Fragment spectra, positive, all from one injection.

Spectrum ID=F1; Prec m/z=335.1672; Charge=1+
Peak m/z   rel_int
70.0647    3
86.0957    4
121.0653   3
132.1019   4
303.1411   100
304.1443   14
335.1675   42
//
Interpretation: Best ion formula, uncertain: C13H28NaO8+. Confidence 0.51. Retention time: 100 s.
Peaks: 335.1675 precursor | 303.1411 C12H24NaO7+ (CH4O lost)

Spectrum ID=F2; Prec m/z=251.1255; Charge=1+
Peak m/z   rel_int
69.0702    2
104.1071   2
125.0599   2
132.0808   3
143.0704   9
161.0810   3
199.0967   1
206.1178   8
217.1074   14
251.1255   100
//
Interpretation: Best ion formula, uncertain: C12H20NaO4+. Retention time: 101 s.

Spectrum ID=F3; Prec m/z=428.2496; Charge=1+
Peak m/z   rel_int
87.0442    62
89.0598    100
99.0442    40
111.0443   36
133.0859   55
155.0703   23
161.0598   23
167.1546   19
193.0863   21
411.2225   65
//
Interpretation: Ion C18H38NO10+, likely [M+NH4]+ of C18H34O10; structure open. Confidence 0.85. Retention time: 109 s.
Possible structures for C18H34O10 [M+NH4]+ (probability): OCCOCCOCCOC1COC2C(OCCOCCOCCO)COC12 (in silico), p=0.15 | not listed, p=0.85
Peaks: 411.2225 C18H35O10+ (NH3 lost) | 193.0863 C11H13O3+ | 161.0598 C10H9O2+ | 155.0703 C8H11O3+ | 133.0859 C6H13O3+ | 111.0443 C6H7O2+ | 99.0442 C5H7O2+ | 89.0598 C4H9O2+ | 87.0442 C4H7O2+

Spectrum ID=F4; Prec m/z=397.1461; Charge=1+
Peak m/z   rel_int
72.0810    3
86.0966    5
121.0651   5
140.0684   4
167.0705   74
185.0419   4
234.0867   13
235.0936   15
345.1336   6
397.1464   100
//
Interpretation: Tentatively Dihydrosyringin, COc1cc(CCCO)cc(OC)c1OC1OC(CO)C(O)C(O)C1O or a related isomer (C17H26O9, [M+Na]+). Confidence 0.51. Retention time: 101 s.
Possible structures for C17H26O9 [M+Na]+ (probability): Dihydrosyringin, COc1cc(CCCO)cc(OC)c1OC1OC(CO)C(O)C(O)C1O, p=0.41 | not listed, p=0.59
Peaks: 397.1464 precursor | 235.0936 C11H16NaO4+ | 234.0867 C11H15NaO4+• | 185.0419 C6H10NaO5+ | 167.0705 C9H11O3+ | 121.0651 C8H9O+

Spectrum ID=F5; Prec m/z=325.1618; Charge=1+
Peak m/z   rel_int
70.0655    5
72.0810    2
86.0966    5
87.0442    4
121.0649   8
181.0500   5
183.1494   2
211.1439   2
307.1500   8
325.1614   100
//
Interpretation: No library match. Candidate ion formulas, none certain: C12H25N2O8+, score 0.37. By mass alone: 87.0442 C4H7O2+, 86.0966 C5H12N+, 72.0810 C4H10N+, 70.0655 C4H8N+. Retention time: 99 s.

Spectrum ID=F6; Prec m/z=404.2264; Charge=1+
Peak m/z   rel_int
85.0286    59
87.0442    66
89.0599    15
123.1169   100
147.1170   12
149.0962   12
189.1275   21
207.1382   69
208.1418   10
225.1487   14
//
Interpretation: Tentatively CC(=O)C=C(O)C1=C(C)CC(OC2OC(CO)C(O)C(O)C2O)CC1(C)C or a related isomer (C19H30O8, [M+NH4]+). Likely class: Prenol lipids. Confidence 0.51. Retention time: 107 s.
Possible structures for C19H30O8 [M+NH4]+ (probability): CC(=O)C=C(O)C1=C(C)CC(OC2OC(CO)C(O)C(O)C2O)CC1(C)C, p=0.30 | CC(=O)C=CC12OC1(C)CC(OC1OC(CO)C(O)C(O)C1O)CC2(C)C, p=0.05 | Citroside A, CC(=O)C=C=C1C(C)(C)CC(O)CC1(C)OC1OC(CO)C(O)C(O)C1O, p=0.04 | not listed, p=0.61
Peaks: 225.1487 C13H21O3+ | 207.1382 C13H19O2+ | 189.1275 C13H17O+ | 149.0962 C10H13O+ | 147.1170 C11H15+ | 123.1169 C9H15+ | 89.0599 C4H9O2+ | 87.0442 C4H7O2+ | 85.0286 C4H5O2+

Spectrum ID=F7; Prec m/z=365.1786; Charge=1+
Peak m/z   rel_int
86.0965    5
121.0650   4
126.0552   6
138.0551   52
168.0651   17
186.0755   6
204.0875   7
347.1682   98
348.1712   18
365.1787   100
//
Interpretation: Best ion formula, uncertain: C16H29O9+. This ion alone may not settle the call. Confidence 0.52. Retention time: 97 s.
Peaks: 365.1787 precursor | 347.1682 C16H27O8+ (H2O lost) | 121.0650 C8H9O+

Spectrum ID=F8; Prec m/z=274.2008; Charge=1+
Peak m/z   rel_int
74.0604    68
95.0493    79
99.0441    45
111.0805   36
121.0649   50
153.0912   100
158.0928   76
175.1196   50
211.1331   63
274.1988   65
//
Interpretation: The ion is C14H28NO4+. A better scan would help confirm this. Confidence 0.92. Retention time: 102 s.
Peaks: 274.1988 precursor | 211.1331 C12H19O3+ (C2H9NO lost) | 121.0649 C8H9O+ | 111.0805 C7H11O+ | 99.0441 C5H7O2+ | 95.0493 C6H7O+

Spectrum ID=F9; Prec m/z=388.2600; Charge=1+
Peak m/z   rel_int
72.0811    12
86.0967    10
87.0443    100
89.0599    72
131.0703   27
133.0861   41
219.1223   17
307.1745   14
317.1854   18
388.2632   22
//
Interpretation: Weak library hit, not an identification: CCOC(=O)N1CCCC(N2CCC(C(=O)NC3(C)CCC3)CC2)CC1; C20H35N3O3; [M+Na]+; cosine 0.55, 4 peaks. No formula scored well. By mass alone: 89.0599 C4H9O2+, 87.0443 C4H7O2+, 86.0967 C5H12N+, 72.0811 C4H10N+. Retention time: 99 s.

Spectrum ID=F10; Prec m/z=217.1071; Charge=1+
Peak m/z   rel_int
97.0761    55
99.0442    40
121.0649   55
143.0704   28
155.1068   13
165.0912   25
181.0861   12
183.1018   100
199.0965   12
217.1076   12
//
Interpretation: Ion C10H17O5+, likely [M+H]+ of C10H16O5; structure open. A better scan would help confirm this. Confidence 0.76. Retention time: 102 s.
Peaks: 217.1076 precursor | 199.0965 C10H15O4+ (H2O lost) | 181.0861 C10H13O3+ (2 H2O lost) | 155.1068 C9H15O2+ (CH2O3 lost) | 143.0704 C7H11O3+ (C3H6O2 lost) | 121.0649 C8H9O+ (C2H8O4 lost) | 99.0442 C5H7O2+

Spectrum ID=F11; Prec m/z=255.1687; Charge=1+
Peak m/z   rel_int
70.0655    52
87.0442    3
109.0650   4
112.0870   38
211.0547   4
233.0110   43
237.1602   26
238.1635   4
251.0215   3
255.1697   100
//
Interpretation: Best ion formula, uncertain: C13H23N2O3+. A better scan would help confirm this. Retention time: 98 s.

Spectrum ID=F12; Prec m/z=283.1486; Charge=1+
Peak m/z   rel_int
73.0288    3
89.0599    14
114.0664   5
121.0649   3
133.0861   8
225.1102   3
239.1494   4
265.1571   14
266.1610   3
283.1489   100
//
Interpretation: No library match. No formula scored well. By mass alone: 89.0599 C4H9O2+, 73.0288 C3H5O2+. Retention time: 98 s.

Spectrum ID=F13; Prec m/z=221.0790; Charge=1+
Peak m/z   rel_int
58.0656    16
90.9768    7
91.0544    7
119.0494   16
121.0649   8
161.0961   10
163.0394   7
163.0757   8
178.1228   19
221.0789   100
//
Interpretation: Best ion formula, uncertain: C10H14NaO4+. Confidence 0.56. Retention time: 107 s.
Peaks: 221.0789 precursor | 163.0757 C10H11O2+ (H3NaO2 lost) | 121.0649 C8H9O+ | 119.0494 C8H7O+ | 91.0544 C7H7+

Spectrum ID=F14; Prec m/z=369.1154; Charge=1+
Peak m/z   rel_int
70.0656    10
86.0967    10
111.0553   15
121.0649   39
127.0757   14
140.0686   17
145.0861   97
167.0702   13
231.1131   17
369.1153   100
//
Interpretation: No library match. Candidate ion formulas, none certain: C13H17N6O7+, score 0.20. By mass alone: 111.0553 C5H7N2O+, 86.0967 C5H12N+, 70.0656 C4H8N+. Retention time: 100 s.

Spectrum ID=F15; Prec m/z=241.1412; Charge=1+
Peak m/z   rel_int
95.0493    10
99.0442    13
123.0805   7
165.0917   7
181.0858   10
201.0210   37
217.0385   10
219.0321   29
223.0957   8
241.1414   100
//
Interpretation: The ion is C11H22NaO4+. This ion alone may not settle the call. Retention time: 100 s.

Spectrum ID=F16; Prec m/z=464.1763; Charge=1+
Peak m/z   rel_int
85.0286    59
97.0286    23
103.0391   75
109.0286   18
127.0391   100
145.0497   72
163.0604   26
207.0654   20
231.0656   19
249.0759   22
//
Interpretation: Tentatively COc1cc(OC2OC(COC(=O)CC(C)(O)CC(=O)O)C(O)C(O)C2O)ccc1O or a related isomer (C19H26O12, [M+NH4]+). Confidence 0.51. Retention time: 100 s.
Possible structures for C19H26O12 [M+NH4]+ (probability): COc1cc(OC2OC(COC(=O)CC(C)(O)CC(=O)O)C(O)C(O)C2O)ccc1O, p=0.28 | not listed, p=0.72
Peaks: 249.0759 C13H13O5+ | 231.0656 C13H11O4+ | 207.0654 C11H11O4+ | 163.0604 C6H11O5+ | 145.0497 C6H9O4+ | 127.0391 C6H7O3+ | 109.0286 C6H5O2+ | 103.0391 C4H7O3+ | 97.0286 C5H5O2+ | 85.0286 C4H5O2+

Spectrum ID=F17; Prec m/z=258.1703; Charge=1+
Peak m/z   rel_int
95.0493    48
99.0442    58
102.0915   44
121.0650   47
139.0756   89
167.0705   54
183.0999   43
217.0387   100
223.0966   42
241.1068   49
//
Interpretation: The ion is C13H24NO4+. Confidence 0.92. Retention time: 97 s.
Peaks: 139.0756 C8H11O2+ | 121.0650 C8H9O+ | 99.0442 C5H7O2+ | 95.0493 C6H7O+

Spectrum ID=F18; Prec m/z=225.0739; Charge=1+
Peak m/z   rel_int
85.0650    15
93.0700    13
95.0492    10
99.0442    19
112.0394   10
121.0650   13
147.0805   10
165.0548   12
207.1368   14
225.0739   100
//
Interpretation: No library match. No formula scored well. By mass alone: 93.0700 C7H9+. Retention time: 98 s.

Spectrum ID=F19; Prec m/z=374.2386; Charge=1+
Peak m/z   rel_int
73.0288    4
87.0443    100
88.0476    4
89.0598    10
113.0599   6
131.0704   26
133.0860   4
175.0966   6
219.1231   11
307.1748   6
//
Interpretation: Best ion formula, uncertain: C15H36NO9+. Confidence 0.66. Retention time: 107 s.
Possible structures for C15H32O9 [M+NH4]+ (probability): COC(O)COCCOCCOCCOCCOCCOCCO, p=0.41 | not listed, p=0.59
Peaks: 307.1748 C14H27O7+ (CH9NO2 lost) | 175.0966 C8H15O4+ | 131.0704 C6H11O3+ | 113.0599 C6H9O2+ | 89.0598 C4H9O2+ | 87.0443 C4H7O2+

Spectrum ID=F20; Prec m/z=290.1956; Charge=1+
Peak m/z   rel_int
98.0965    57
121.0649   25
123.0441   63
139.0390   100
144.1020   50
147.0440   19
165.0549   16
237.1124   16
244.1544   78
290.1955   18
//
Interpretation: Best ion formula, uncertain: C14H28NO5+. A better scan would help confirm this. Confidence 0.72. Retention time: 108 s.
Peaks: 290.1955 precursor | 244.1544 C12H22NO4+ (C2H6O lost) | 147.0440 C9H7O2+ | 144.1020 C7H14NO2+ | 139.0390 C7H7O3+ | 123.0441 C7H7O2+ | 121.0649 C8H9O+ | 98.0965 C6H12N+

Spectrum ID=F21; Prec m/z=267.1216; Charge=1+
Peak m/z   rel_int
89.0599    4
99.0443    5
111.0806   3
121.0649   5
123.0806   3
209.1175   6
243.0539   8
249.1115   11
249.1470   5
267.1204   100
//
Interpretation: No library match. No formula scored well. Mass differences fit H2O to 249.1115, C6H10O4 to 121.0649. By mass alone: 89.0599 C4H9O2+. Retention time: 105 s.

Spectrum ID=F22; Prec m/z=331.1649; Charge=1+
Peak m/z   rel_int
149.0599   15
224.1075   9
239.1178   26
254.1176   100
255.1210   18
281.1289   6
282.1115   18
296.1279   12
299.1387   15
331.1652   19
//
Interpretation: Ion C18H23N2O4+, likely [M+H]+ of C18H22N2O4; structure open. Confidence 0.81. Retention time: 107 s.
Peaks: 331.1652 precursor | 299.1387 C17H19N2O3+ (CH4O lost) | 296.1279 C18H18NO3+ (H2O + NH3 lost) | 282.1115 C17H16NO3+ (CH7NO lost) | 281.1289 C17H17N2O2+ (CH6O2 lost) | 254.1176 C16H16NO2+ (C2H7NO2 lost) | 239.1178 C15H15N2O+ (C3H8O3 lost) | 224.1075 C15H14NO+ | 149.0599 C9H9O2+

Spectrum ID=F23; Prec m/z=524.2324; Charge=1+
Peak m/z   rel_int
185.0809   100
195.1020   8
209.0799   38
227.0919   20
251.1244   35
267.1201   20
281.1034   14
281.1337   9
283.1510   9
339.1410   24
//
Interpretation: Best ion formula, uncertain: C22H38NO13+. Confidence 0.77. Retention time: 104 s.
Peaks: 281.1034 C14H17O6+ | 227.0919 C11H15O5+ | 209.0799 C11H13O4+ | 195.1020 C11H15O3+ | 185.0809 C9H13O4+

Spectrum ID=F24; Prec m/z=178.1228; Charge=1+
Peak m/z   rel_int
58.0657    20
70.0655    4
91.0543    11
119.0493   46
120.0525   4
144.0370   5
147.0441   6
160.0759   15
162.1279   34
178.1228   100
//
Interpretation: Ion C11H16NO+, likely [M]+ of C11H16NO; structure open. Confidence 0.73. Retention time: 98 s.
Possible structures for C11H16NO [M]+ (probability): (2-formylphenyl)methyl-trimethylazanium, C[N+](C)(C)Cc1ccccc1C=O, p=0.18 | (3-formylphenyl)methyl-trimethylazanium, C[N+](C)(C)Cc1cccc(C=O)c1, p=0.05 | trimethyl(phenacyl)azanium, C[N+](C)(C)CC(=O)c1ccccc1, p=0.03 | not listed, p=0.74
Peaks: 178.1228 precursor | 119.0493 C8H7O+ (C3H9N lost) | 91.0543 C7H7+ (C4H9NO lost) | 70.0655 C4H8N+ | 58.0657 C3H8N+

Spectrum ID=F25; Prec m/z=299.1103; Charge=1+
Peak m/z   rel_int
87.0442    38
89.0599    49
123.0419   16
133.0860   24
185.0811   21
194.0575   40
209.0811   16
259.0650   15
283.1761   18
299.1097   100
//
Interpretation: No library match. No formula scored well. By mass alone: 89.0599 C4H9O2+, 87.0442 C4H7O2+. Retention time: 100 s.

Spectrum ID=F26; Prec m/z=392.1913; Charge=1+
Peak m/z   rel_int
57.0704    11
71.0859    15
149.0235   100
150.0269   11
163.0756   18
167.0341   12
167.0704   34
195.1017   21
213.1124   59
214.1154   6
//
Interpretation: Tentatively Dihydrosyringin, COc1cc(CCCO)cc(OC)c1OC1OC(CO)C(O)C(O)C1O or a related isomer (C17H26O9, [M+NH4]+). Confidence 0.52. Retention time: 101 s.
Possible structures for C17H26O9 [M+NH4]+ (probability): Dihydrosyringin, COc1cc(CCCO)cc(OC)c1OC1OC(CO)C(O)C(O)C1O, p=0.34 | not listed, p=0.66
Peaks: 213.1124 C11H17O4+ | 195.1017 C11H15O3+ | 167.0704 C9H11O3+ | 167.0341 C8H7O4+ | 163.0756 C10H11O2+ | 149.0235 C8H5O3+ | 71.0859 C5H11+ | 57.0704 C4H9+

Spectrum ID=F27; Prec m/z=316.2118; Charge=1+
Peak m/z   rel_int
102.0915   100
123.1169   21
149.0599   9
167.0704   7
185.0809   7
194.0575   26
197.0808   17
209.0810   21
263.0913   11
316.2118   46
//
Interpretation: Ion C16H30NO5+, likely [M+H]+ of C16H29NO5; structure open. A better scan would help confirm this. Confidence 0.91. Retention time: 101 s.
Possible structures for C16H29NO5 [M+H]+ (probability): COC(=O)CCC(=O)OCCN1C(C)(C)CC(O)CC1(C)C, p=0.40 | C=C(CC(=O)OC)OOCCN1C(C)(C)CC(O)CC1(C)C, p=0.04 | not listed, p=0.56
Peaks: 316.2118 precursor | 185.0809 C9H13O4+ | 167.0704 C9H11O3+ | 149.0599 C9H9O2+ | 123.1169 C9H15+ | 102.0915 C5H12NO+

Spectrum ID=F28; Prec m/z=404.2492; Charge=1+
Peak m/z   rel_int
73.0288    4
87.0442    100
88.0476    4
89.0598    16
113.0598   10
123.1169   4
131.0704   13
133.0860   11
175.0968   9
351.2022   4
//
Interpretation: Best ion formula, uncertain: C16H38NO10+. This ion alone may not settle the call. Confidence 0.82. Retention time: 104 s.
Peaks: 351.2022 C16H31O8+ (2 H2O + NH3 lost) | 175.0968 C8H15O4+ | 133.0860 C6H13O3+ | 131.0704 C6H11O3+ | 123.1169 C9H15+ | 113.0598 C6H9O2+ | 89.0598 C4H9O2+ | 87.0442 C4H7O2+ | 73.0288 C3H5O2+

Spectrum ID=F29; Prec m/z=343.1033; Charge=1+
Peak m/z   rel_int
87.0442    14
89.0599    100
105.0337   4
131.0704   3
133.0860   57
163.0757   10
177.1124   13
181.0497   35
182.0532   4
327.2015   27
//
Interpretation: Ion C15H19O9+, likely [M+H-H2O]+ of C15H20O10; structure open. A better scan would help confirm this. Confidence 0.71. Retention time: 100 s.
Possible structures for C15H20O10 [M+H-H2O]+ (probability): COc1cc(C(=O)OCC2OC(O)C(O)C(O)C2O)cc(OC)c1O, p=0.31 | Benzoic acid + 1O, 2MeO, O-Hex, COc1cc(C(=O)OC2OC(CO)C(O)C(O)C2O)cc(OC)c1O, p=0.05 | not listed, p=0.64
Peaks: 181.0497 C9H9O4+ | 163.0757 C10H11O2+ | 133.0860 C6H13O3+ | 105.0337 C7H5O+ | 89.0599 C4H9O2+ | 87.0442 C4H7O2+

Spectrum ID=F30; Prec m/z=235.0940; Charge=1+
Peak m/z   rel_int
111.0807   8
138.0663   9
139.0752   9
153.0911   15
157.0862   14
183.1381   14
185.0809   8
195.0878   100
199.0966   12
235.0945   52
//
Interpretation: Best ion formula, uncertain: C11H16NaO4+. A better scan would help confirm this. Retention time: 98 s.

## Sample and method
Species: Homo sapiens
MS platform: Q Exactive
Method: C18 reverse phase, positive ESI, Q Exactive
Material: feces
Time: day 6
Extract: ethanol-water (9:1)
MassIVE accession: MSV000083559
